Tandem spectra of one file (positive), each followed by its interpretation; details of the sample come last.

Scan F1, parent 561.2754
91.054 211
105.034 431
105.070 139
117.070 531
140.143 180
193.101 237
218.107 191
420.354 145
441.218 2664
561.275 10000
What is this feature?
By mass alone: 140.143 C9H18N+, 117.070 C9H9+, 105.070 C8H9+, 91.054 C7H7+. Elutes at 30.5 min.

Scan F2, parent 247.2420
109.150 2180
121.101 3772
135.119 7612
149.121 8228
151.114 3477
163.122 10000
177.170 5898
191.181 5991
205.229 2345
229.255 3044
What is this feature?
Ion formula C18H31+; adduct and structure open. This scan alone may not settle the call. Some main peaks are unassigned, so the spectrum may be mixed. Elutes at 30.6 min.

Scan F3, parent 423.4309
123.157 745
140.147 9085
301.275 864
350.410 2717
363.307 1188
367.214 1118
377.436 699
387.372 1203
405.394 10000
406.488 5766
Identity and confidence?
Tentative composition C27H55N2O+. This scan alone may not settle the call. Elutes at 30.8 min.

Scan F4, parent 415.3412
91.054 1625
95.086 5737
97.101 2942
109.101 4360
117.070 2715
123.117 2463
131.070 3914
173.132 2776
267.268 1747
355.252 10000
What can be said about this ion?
By mass alone: 173.132 C13H17+, 123.117 C9H15+, 117.070 C9H9+, 109.101 C8H13+, 97.101 C7H13+, 95.086 C7H11+, 91.054 C7H7+. Possible markers: 91.054 (benzyl or tropylium). Elutes at 31.1 min.

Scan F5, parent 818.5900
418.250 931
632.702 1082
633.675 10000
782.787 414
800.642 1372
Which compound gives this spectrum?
Tentative composition C44H85NO10P+. This scan alone may not settle the call. Some main peaks are unassigned, so the spectrum may be mixed. Elutes at 31.3 min.

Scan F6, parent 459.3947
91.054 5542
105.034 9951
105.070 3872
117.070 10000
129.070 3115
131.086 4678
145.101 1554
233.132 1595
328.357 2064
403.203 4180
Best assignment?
By mass alone: 145.101 C11H13+, 131.086 C10H11+, 129.070 C10H9+, 117.070 C9H9+, 105.070 C8H9+, 91.054 C7H7+. Possible markers: 91.054 (benzyl or tropylium). Ranked ion formulas (unconfirmed): C29H51N2O2+, score 0.37. Elutes at 31.3 min.

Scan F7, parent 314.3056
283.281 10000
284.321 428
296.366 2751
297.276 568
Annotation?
Tentative composition C19H40NO2+. Some main peaks are unassigned, so the spectrum may be mixed. Elutes at 31.4 min.

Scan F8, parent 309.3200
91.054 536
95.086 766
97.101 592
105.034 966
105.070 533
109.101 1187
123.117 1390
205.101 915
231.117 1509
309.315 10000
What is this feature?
By mass alone: 109.101 C8H13+, 105.070 C8H9+, 97.101 C7H13+, 95.086 C7H11+, 91.054 C7H7+. Possible markers: 91.054 (benzyl or tropylium). Elutes at 31.4 min.

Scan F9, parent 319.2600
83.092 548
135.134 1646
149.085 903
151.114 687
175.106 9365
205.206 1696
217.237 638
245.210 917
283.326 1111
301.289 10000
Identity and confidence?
Ion formula C19H36NaO2+; adduct and structure open. This ion alone may not settle the call. Some main peaks are unassigned, so the spectrum may be mixed. Elutes at 31.7 min.

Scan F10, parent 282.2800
97.113 460
198.192 680
212.198 723
222.100 417
226.211 558
247.276 3733
252.282 1465
264.213 4602
265.253 10000 C18H33O+ loss of NH3
Best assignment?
Tentative composition C18H36NO+. This ion alone may not settle the call. Elutes at 32.2 min.

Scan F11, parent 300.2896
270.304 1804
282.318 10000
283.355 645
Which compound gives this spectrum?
Ion formula C18H38NO2+; adduct and structure open. Some main peaks are unassigned, so the spectrum may be mixed. Elutes at 32.2 min.

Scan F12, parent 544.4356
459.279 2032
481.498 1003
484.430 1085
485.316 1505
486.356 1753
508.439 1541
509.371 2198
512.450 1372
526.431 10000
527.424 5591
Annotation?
Tentative composition C34H58NO4+. Elutes at 32.3 min.

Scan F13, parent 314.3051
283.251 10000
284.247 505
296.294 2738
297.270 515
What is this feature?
Ion formula C19H40NO2+; adduct and structure open. Elutes at 32.4 min.

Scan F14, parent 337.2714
91.054 4048 C7H7+
95.086 8367 C7H11+
97.101 4979 C7H13+
109.101 10000 C8H13+
111.117 3164 C8H15+
113.060 2547 C6H9O2+
123.117 6386 C9H15+
137.096 2184 C9H13O+
137.132 4298 C10H17+
151.148 3110 C11H19+
Which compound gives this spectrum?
Tentatively the lipid MG 18:2 (C21H38O4, [M+H-H2O]+). Elutes at 32.4 min.

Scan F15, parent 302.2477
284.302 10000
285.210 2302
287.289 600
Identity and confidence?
Tentative composition C20H32NO+. Elutes at 32.5 min.

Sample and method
Organism or sample type: Homo sapiens
MS platform: LTQ Orbitrap Velos
Treatment: icMERS-CoV infection
Extract: MPLEx chloroform/methanol, lipid phase
Time: 12 h
Material: primary human airway epithelial cells
Method: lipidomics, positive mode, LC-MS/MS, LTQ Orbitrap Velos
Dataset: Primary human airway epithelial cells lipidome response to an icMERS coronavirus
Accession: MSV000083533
